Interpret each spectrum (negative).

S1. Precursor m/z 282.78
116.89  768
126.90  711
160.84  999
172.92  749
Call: Reads as inorganic or metal-containing ion. This scan alone may not settle the call. Estimated probability 0.78. Retention time: 268 s.

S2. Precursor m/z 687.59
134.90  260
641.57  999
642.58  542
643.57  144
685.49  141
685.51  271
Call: Reads as inorganic or metal-containing ion. This scan alone may not settle the call. Estimated probability 0.53. Retention time: 660 s.

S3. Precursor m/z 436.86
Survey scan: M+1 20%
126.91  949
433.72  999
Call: Reads as multiply charged ion. Another ion of the same compound would help confirm this. Estimated probability 0.90. Retention time: 664 s.

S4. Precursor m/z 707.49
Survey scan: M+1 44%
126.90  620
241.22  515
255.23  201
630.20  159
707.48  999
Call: Tentative composition C37H72O10P-. This scan alone may not settle the call. Retention time: 611 s.

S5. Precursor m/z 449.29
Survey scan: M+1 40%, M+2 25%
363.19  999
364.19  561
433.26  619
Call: Tentative composition C26H41O6-. Another ion of the same compound would help confirm this. Retention time: 566 s.

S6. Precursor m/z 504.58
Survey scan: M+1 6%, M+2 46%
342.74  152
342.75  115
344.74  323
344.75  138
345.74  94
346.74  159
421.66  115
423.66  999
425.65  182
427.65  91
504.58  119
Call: Reads as inorganic or metal-containing ion. This scan alone may not settle the call. Estimated probability 0.78. Retention time: 316 s.

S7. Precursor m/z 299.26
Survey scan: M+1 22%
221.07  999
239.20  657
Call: Composition C18H35O3-; not identified further. This scan alone may not settle the call. Retention time: 469 s.

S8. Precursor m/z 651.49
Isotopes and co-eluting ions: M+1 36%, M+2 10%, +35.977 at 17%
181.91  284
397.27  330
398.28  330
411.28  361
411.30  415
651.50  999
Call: Tentative composition C37H67N2O7-. This scan alone may not settle the call. Retention time: 581 s.

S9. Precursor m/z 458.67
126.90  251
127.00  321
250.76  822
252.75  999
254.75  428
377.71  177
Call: Reads as inorganic or metal-containing ion. This scan alone may not settle the call. Estimated probability 0.78. Retention time: 316 s.

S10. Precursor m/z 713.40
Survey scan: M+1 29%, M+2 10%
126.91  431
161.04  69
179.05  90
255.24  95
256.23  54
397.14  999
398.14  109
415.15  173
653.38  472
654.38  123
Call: Tentative composition C33H61O16-. Retention time: 443 s.

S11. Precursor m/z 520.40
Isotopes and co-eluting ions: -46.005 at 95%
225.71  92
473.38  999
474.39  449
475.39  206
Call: Tentative composition C28H55O8-. The selected precursor is its M+1 isotope peak. Estimated probability 0.75. Retention time: 665 s.

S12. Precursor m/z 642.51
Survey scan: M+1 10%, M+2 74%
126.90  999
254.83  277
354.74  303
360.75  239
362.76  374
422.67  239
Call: Reads as inorganic or metal-containing ion. This scan alone may not settle the call. Estimated probability 0.78. Retention time: 335 s.

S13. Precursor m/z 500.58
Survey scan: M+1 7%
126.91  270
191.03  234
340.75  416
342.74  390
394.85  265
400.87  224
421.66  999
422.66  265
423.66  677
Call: Reads as inorganic or metal-containing ion. This scan alone may not settle the call. Estimated probability 0.78. Retention time: 316 s.

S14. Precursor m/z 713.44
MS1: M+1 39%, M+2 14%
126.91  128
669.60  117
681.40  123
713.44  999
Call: Tentative composition C40H61N2O9-. Another ion of the same compound would help confirm this. Retention time: 647 s.

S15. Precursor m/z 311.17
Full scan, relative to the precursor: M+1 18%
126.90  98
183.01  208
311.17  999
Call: Composition C17H27O3S-; not identified further. This scan alone may not settle the call. Retention time: 416 s.

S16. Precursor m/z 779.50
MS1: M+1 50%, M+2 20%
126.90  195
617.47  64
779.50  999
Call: Tentative composition C40H75O12S-. This scan alone may not settle the call. Retention time: 585 s.

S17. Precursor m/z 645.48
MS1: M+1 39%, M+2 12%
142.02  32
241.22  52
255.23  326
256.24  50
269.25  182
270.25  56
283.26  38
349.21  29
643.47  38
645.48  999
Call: Tentative composition C36H69O7S-. This scan alone may not settle the call. Estimated probability 0.70. Retention time: 630 s.

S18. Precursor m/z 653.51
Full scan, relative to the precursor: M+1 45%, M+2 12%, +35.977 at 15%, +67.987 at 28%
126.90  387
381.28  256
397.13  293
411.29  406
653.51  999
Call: Tentative composition C37H69N2O7-. This scan alone may not settle the call. Retention time: 604 s.

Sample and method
Source: Asparagopsis taxiformis
Instrument: Bruker timsTOF
Study design: Seasonal survey of the red alga Asparagopsis taxiformis at Mediterranean sites, linking metabolite profiles to season and seawater temperature. Extracts of gametophytes were separated into crude and vacuum liquid chromatography fractions and profiled by LC-MS/MS.
Material: gametophyte thalli
Time: Fall
Sampling year: 2021
Extract: crude extract
Sample metadata: sample source: sample
Title: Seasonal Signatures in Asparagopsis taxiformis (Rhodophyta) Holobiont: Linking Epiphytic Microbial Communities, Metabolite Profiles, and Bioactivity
